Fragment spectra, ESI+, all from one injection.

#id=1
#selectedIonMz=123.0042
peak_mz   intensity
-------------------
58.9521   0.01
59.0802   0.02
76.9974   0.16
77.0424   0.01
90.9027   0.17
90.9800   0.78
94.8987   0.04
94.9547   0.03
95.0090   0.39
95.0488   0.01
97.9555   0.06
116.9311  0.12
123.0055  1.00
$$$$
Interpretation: Reads as inorganic or metal-containing ion. Eluted at 3.1 min.

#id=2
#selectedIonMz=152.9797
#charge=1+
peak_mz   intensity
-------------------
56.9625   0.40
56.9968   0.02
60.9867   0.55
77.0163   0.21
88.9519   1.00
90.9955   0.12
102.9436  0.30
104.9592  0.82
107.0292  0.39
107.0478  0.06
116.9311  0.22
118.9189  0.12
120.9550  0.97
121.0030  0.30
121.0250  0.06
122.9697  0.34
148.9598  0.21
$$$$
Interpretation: Reads as inorganic or metal-containing ion. A better scan would help confirm this. Eluted at 3.1 min.

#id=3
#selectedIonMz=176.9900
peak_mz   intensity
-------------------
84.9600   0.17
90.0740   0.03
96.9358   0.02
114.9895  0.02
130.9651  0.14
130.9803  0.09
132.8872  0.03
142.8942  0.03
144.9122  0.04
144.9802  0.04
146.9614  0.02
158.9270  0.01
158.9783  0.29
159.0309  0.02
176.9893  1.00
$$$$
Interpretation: Reads as inorganic or metal-containing ion. Eluted at 3.1 min.

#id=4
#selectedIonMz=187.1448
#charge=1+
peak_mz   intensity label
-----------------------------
56.0484   0.03
58.0654   1.00      C3H8N+ loss of C6H11NO2
74.9302   0.07
76.9273   0.04
81.0707   0.05      C6H9+ loss of C3H10N2O2
83.0854   0.05      C6H11+ loss of C3H8N2O2
84.0447   0.02
88.0392   0.05      C3H6NO2+ loss of C6H13N
98.9846   0.03
101.0593  0.02
106.9541  0.03
107.9238  0.03
112.0896  0.03
116.9350  0.02
118.9211  0.08
123.1165  0.05
124.1251  0.14
125.0939  0.05
126.1270  0.02
136.9314  0.30
138.9796  0.04
139.9815  0.02
140.9543  0.05
141.1517  0.09
154.9686  0.06
168.9928  0.11
170.1181  0.03
187.1450  0.81      C9H19N2O2+ (precursor)
$$$$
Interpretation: [M+H]+ of C9H18N2O2; best candidate, uncertain: 2,2,6,6-tetramethyl-4-nitropiperidine, CC1(C)CC([N+](=O)[O-])CC(C)(C)N1. Likely class: Allyl-type 1,3-dipolar organic compounds. Eluted at 3.2 min.
Chance of each structure for C9H18N2O2 [M+H]+: 2,2,6,6-tetramethyl-4-nitropiperidine, CC1(C)CC([N+](=O)[O-])CC(C)(C)N1: 0.64 | (2,2,6,6-tetramethylpiperidin-4-yl) nitrite, CC1(C)CC(ON=O)CC(C)(C)N1: 0.04 | other: 0.32

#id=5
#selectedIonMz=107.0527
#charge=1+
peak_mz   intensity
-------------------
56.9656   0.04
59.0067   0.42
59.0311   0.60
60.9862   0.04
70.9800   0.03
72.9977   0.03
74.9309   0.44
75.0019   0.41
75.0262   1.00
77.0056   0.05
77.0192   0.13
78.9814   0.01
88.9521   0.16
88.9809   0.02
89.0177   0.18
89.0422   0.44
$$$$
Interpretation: Ion formula probably C4H11OS+. Much of the strong signal is not assigned to this ion. Eluted at 3.2 min.

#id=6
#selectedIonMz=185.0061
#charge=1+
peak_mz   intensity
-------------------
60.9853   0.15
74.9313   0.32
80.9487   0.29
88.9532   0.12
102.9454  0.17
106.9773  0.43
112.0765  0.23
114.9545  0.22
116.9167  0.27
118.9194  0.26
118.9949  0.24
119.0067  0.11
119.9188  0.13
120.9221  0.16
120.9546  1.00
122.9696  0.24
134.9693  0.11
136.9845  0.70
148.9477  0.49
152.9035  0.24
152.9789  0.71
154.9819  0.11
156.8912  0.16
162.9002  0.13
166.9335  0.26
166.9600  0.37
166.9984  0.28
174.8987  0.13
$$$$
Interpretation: Reads as inorganic or metal-containing ion. A better scan would help confirm this. Eluted at 3.2 min.

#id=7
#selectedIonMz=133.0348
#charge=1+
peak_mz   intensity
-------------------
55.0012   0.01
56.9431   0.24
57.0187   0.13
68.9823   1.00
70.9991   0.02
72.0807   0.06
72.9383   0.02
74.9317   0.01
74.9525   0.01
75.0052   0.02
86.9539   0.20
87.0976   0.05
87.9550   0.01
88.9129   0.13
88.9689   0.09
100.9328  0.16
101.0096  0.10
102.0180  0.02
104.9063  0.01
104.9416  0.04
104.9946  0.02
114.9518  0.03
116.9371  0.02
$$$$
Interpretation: Likely magnesium adduct ion: MgC3H9O4+. Eluted at 3.3 min.

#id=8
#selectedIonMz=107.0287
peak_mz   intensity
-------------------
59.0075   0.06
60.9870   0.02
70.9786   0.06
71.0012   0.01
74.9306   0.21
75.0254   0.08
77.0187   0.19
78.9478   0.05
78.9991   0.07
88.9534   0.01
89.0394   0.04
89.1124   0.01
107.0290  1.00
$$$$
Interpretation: Neutral losses: CH2O to 77.0187. Eluted at 3.3 min.

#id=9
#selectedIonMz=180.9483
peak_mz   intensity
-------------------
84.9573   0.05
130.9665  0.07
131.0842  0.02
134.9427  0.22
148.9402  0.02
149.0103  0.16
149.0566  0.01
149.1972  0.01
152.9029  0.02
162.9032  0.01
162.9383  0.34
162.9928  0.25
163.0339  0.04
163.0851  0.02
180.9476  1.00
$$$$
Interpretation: Reads as inorganic or metal-containing ion. Eluted at 3.3 min.

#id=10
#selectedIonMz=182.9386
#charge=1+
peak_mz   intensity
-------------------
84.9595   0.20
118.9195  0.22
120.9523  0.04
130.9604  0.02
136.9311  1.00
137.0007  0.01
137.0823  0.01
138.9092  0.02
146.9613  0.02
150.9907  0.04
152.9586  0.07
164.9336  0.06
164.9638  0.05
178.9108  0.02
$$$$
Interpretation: Reads as inorganic or metal-containing ion. Eluted at 3.3 min.

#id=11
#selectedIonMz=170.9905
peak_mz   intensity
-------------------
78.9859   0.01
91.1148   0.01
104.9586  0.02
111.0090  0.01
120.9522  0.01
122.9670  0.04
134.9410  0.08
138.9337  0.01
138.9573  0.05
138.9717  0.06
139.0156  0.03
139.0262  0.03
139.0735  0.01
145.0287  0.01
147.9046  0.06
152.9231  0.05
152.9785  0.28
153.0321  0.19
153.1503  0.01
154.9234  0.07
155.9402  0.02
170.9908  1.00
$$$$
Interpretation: The ion is C4H4NaO6+. A better scan would help confirm this. Eluted at 3.4 min.

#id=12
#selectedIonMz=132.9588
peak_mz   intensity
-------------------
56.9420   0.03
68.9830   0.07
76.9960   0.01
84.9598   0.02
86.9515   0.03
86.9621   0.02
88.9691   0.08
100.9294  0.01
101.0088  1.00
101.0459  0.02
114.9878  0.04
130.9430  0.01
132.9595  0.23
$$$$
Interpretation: Reads as inorganic or metal-containing ion. A better scan would help confirm this. Eluted at 3.4 min.

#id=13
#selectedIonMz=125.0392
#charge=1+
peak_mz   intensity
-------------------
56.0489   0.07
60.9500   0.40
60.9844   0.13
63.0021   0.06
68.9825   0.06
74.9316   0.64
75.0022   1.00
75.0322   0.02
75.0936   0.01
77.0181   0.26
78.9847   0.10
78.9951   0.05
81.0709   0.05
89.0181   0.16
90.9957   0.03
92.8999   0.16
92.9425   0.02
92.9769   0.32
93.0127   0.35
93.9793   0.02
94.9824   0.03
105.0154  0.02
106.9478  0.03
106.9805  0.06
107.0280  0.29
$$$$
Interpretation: Likely aluminium adduct ion: AlC2H10O4+. A better scan would help confirm this. Eluted at 3.4 min.

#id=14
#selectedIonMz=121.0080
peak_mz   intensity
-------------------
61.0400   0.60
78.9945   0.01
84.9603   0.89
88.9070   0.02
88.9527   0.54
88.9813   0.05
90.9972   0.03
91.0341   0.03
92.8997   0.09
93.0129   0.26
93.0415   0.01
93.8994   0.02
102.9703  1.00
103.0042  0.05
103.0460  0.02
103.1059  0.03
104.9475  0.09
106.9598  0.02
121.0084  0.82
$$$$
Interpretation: Reads as inorganic or metal-containing ion. Eluted at 3.4 min.

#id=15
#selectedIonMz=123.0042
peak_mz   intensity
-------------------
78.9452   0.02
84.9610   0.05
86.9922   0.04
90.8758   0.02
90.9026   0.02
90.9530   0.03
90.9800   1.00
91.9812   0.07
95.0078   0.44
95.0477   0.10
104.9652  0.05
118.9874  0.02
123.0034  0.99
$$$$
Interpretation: Reads as inorganic or metal-containing ion. Eluted at 3.6 min.

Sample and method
Mass spectrometer: 6545 Q-TOF LC/MS
Run details: run type: blank
Data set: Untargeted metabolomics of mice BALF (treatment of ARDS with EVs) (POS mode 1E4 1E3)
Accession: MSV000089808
